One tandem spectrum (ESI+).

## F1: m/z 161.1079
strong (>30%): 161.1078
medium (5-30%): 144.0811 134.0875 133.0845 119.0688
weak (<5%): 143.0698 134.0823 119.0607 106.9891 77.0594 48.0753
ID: C10H13N2+; most likely C10H12N2 as [M+H]+. No structure assigned. CE 20.

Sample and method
Source: Bacteroides uniformis
Mass spectrometer: Thermo Orbitrap Exploris 480
Sample: strain: strain A7; medium: tryptic soy broth; material: culture supernatant; condition: Control; chromatography: Reversed phase; CORTECS UPLC T3 (50 x 2.1mm, 1.6um)
Data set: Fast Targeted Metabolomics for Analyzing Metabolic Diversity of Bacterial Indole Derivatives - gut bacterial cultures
